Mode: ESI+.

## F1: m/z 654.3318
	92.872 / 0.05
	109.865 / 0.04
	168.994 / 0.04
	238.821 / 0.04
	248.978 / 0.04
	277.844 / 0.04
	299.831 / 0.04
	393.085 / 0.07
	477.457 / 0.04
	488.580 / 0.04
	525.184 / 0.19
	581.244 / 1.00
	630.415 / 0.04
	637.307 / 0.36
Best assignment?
Precursor loses NH3 to 637.307. Tentative composition C33H54NO8P2+. This spectrum alone may not be enough to confirm it. RT 21.4 min.
Possible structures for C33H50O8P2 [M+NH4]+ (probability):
- CC(C)(C)c1ccc(OP2(=O)OCC3(CO2)COP(=O)(Oc2ccc(C(C)(C)C)cc2C(C)(C)C)OC3)c(C(C)(C)C)c1 30%
- none of these 70%

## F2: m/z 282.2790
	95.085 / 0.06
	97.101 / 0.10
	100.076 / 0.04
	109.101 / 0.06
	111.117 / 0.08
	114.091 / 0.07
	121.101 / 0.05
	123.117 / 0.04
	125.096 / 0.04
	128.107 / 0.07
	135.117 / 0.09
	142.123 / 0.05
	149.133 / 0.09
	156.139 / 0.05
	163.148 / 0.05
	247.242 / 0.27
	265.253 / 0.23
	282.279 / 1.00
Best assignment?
Precursor loses NH3 to 265.253, H2O + NH3 to 247.242. A weak lead: FA 18:1 amide, C18H35NO, [M+H]+. RT 21.4 min.

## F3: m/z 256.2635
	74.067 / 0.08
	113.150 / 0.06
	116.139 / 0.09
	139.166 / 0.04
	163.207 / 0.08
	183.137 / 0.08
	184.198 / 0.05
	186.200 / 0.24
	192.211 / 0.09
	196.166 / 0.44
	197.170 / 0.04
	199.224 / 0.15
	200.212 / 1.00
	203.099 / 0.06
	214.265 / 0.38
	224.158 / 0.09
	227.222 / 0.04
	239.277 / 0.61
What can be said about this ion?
Tentative composition C16H34NO+. This scan alone may not settle the call. RT 21.5 min.

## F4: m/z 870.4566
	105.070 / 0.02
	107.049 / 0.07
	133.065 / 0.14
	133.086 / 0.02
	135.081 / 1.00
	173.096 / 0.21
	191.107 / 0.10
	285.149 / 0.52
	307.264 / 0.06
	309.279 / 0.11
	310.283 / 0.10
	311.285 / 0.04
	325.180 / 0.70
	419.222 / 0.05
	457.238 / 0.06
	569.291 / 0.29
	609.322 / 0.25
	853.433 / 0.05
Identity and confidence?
Ion C54H64NO9+, likely [M+NH4]+ of C54H60O9; structure open. Class: Benzene and substituted derivatives. RT 21.5 min.
Possible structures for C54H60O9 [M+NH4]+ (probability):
- CC1(C)c2ccc(cc2)OCC(O)COc2ccc(cc2)C(C)(C)c2ccc(cc2)OCC(O)COc2ccc(cc2)C(C)(C)c2ccc(cc2)OCC(O)COc2ccc1cc2 16%
- CC(C)(c1ccc(O)cc1)c1ccc(OCC(O)COc2ccc(C(C)(C)c3ccc(OCC(O)COc4ccc(C(C)(C)c5ccc(OCC6CO6)cc5)cc4)cc3)cc2)cc1 (in silico) 6%
- C=C(C)c1ccccc1OCC(O)COc1ccc(C(C)(C)c2ccc(OCC(O)COc3ccc(C(C)(C)c4ccc(OCC(O)COc5ccccc5)cc4)cc3)cc2)cc1 (in silico) 3%
- none of these 75%

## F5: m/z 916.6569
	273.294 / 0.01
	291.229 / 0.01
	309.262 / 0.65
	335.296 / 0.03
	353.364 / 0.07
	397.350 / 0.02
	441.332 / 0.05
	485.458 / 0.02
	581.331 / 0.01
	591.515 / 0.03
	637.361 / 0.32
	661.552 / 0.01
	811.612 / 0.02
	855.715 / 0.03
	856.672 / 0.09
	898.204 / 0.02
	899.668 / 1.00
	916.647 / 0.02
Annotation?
Tentative composition C46H94NO16+. This scan alone may not settle the call. Some main peaks are unassigned, so the spectrum may be mixed. RT 21.5 min.

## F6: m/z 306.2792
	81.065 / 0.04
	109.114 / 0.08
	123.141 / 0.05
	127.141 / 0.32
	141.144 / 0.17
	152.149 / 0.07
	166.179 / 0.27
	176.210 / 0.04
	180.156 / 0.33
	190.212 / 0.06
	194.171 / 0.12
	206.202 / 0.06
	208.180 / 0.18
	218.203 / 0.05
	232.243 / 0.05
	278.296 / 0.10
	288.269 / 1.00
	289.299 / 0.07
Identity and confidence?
Precursor loses H2O to 288.269. The ion is C20H36NO+. Some main peaks are unassigned, so the spectrum may be mixed. RT 21.6 min.

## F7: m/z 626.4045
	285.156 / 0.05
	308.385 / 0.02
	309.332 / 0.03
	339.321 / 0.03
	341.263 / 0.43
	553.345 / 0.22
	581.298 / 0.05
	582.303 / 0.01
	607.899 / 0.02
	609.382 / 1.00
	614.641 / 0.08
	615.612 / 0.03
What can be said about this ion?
The ion is C37H56NO7+. This scan alone may not settle the call. RT 21.7 min.

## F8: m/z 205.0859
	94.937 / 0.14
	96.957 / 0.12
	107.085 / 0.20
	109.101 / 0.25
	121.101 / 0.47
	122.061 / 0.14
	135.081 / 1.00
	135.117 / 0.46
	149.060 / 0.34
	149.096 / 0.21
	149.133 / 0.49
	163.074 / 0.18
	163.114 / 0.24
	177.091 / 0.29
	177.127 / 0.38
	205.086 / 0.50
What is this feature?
Precursor loses CO to 177.091. Tentative composition C12H13O3+. RT 21.7 min.

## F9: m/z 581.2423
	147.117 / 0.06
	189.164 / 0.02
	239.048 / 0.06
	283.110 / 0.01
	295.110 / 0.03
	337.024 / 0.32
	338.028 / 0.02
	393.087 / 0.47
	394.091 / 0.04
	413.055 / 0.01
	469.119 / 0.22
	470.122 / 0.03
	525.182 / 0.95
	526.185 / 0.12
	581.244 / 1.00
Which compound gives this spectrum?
Precursor loses C4H8 to 525.182. Fragments with one fitting formula: 147.117 C11H15+. RT 21.7 min.

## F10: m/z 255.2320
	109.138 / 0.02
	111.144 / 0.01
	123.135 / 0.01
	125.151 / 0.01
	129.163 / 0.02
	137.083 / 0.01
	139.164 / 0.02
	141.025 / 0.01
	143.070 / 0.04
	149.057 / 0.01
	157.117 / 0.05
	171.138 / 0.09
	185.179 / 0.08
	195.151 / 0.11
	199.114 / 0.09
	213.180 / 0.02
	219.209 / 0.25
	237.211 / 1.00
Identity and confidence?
The ion is C16H31O2+. This scan alone may not settle the call. Some main peaks are unassigned, so the spectrum may be mixed. RT 21.7 min.

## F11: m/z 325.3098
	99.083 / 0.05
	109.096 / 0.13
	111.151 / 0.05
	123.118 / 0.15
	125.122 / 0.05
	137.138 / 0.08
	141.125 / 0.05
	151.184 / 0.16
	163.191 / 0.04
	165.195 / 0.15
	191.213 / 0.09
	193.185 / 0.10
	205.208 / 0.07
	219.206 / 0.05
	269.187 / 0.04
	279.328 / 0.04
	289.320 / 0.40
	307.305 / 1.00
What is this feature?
The ion is C21H41O2+. This scan alone may not settle the call. Some main peaks are unassigned, so the spectrum may be mixed. RT 21.8 min.

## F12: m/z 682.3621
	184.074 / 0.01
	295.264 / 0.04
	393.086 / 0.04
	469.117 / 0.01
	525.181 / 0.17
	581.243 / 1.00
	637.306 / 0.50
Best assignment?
Precursor loses C2H7N to 637.306. Ranked ion formulas (unconfirmed): C31H56NO15+, score 0.40; C35H56NO10S+, score 0.09. RT 21.8 min.

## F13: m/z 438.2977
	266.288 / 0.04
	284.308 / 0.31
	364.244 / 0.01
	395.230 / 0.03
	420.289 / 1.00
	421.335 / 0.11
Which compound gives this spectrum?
Probably LPE O-16:1, C21H44NO6P, as [M+H]+. This scan alone may not settle the call. RT 21.8 min.

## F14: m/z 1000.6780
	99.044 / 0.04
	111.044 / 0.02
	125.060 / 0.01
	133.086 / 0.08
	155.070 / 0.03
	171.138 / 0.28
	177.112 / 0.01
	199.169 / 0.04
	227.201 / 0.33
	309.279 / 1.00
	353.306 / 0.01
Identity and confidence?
Fragments with one fitting formula: 171.138 C10H19O2+, 133.086 C6H13O3+. RT 21.9 min.

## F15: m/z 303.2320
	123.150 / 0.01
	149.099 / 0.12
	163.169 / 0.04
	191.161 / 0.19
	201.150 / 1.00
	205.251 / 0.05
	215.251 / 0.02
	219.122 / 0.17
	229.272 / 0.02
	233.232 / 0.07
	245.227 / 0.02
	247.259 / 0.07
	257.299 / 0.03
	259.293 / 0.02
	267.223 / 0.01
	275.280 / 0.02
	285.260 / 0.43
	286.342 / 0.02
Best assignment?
The ion is C20H31O2+. This scan alone may not settle the call. Some main peaks are unassigned, so the spectrum may be mixed. RT 21.9 min.

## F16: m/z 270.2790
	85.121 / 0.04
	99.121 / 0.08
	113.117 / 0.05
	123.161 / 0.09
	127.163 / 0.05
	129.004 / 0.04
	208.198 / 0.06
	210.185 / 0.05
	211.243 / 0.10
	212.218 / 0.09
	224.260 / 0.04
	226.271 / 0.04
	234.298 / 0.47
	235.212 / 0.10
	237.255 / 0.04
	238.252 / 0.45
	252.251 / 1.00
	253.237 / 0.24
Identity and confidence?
Precursor loses CH4O to 238.252. Ion C17H36NO+, likely [M+H]+ of C17H35NO; structure open. Some main peaks are unassigned, so the spectrum may be mixed. RT 22.0 min.

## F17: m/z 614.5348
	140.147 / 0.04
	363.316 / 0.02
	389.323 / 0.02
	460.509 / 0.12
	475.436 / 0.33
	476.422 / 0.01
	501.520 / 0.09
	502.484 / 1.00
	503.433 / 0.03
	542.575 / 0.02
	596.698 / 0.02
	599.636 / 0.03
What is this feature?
Ranked ion formulas (unconfirmed): C36H72NO6+, score 0.81. If right, neutral C36H68O6, [M+NH4]+. RT 22.1 min.

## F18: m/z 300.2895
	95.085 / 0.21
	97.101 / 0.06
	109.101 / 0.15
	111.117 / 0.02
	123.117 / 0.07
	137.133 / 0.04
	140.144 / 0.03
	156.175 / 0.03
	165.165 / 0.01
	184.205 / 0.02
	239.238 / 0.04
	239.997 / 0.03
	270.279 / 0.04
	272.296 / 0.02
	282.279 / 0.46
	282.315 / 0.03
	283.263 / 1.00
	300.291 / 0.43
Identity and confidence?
Precursor loses NH3 to 283.263, H2O to 282.279. [M+H]+ of C18H37NO2; a weak lead is Palmitoylethanolamide, CCCCCCCCCCCCCCCC(=O)NCCO or something close to it. Class: Organonitrogen compounds. RT 22.2 min.
Possible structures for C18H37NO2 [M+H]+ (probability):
- Palmitoylethanolamide, CCCCCCCCCCCCCCCC(=O)NCCO 59%
- 2-aminoethyl hexadecanoate, CCCCCCCCCCCCCCCC(=O)OCCN 3%
- none of these 38%

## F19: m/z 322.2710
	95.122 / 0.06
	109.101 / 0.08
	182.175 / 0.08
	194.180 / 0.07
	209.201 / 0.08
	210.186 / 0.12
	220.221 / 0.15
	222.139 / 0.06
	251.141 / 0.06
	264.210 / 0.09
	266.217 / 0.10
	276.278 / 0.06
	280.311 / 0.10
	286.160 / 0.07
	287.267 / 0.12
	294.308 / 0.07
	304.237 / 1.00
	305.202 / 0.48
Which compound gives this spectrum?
[M+Na]+ of C18H37NO2; a weak lead is Palmitoylethanolamide, CCCCCCCCCCCCCCCC(=O)NCCO or something close to it. Class: Organonitrogen compounds. This ion alone may not settle the call. RT 22.3 min.

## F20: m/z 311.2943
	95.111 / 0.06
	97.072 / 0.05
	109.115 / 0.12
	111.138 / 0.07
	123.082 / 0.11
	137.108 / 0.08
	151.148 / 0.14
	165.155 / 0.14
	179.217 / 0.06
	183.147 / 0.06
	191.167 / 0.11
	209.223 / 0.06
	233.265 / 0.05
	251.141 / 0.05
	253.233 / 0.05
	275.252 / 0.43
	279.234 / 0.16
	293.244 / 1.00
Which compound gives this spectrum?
Tentative composition C20H39O2+. Some main peaks are unassigned, so the spectrum may be mixed. RT 22.3 min.

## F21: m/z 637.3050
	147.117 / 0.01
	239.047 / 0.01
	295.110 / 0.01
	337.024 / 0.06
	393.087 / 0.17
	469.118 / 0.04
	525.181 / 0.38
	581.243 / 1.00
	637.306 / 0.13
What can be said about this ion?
Precursor loses C4H8 to 581.243. Ranked ion formulas (unconfirmed): C29H49O15+, score 0.51; C27H50NaO15+, score 0.32. If right, neutral C29H48O15, [M+H]+. RT 22.3 min.

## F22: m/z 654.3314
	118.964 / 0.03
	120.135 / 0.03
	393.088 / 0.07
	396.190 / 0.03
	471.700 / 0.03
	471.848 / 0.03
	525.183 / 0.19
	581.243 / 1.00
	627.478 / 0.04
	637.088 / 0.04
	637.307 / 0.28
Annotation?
Precursor loses NH3 to 637.307. Tentative composition C33H54NO8P2+. RT 22.4 min.
Possible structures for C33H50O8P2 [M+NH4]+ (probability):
- CC(C)(C)c1ccc(OP2(=O)OCC3(CO2)COP(=O)(Oc2ccc(C(C)(C)C)cc2C(C)(C)C)OC3)c(C(C)(C)C)c1 33%
- none of these 67%

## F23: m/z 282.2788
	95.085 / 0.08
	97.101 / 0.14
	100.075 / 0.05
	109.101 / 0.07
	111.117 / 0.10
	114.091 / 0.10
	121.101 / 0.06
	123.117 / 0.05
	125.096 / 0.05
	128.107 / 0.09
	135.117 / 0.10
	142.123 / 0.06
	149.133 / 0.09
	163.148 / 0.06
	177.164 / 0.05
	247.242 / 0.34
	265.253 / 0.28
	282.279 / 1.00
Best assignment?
Precursor loses NH3 to 265.253, H2O + NH3 to 247.242. A weak lead: FA 18:1 amide, C18H35NO, [M+H]+. RT 22.4 min.

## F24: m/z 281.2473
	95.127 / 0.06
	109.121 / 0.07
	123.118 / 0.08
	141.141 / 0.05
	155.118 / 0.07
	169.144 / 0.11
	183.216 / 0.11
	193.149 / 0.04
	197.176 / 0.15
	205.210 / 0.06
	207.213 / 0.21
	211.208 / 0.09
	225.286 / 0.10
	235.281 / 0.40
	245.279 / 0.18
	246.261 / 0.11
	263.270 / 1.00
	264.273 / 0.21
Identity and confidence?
Tentative composition C18H33O2+. This scan alone may not settle the call. Some main peaks are unassigned, so the spectrum may be mixed. RT 22.5 min.

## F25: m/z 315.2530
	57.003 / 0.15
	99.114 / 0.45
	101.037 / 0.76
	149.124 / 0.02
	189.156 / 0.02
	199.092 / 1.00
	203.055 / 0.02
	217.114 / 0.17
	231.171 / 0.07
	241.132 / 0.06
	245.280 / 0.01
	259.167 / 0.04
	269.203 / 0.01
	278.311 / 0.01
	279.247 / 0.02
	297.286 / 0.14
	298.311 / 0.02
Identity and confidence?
The ion is C18H35O4+. This scan alone may not settle the call. Some main peaks are unassigned, so the spectrum may be mixed. RT 22.5 min.

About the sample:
Species: Homo sapiens
Mass spectrometer: LTQ Orbitrap Velos
Study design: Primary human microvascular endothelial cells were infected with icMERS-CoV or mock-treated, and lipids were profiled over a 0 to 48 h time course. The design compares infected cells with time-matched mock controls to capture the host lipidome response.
Sample metadata: method: lipidomics, positive mode, HSS T3 column, LTQ Orbitrap Velos; time: 24 h; extract: MPLEx chloroform phase (lipids); treatment: mock infection; material: primary human microvascular endothelial cells
Title: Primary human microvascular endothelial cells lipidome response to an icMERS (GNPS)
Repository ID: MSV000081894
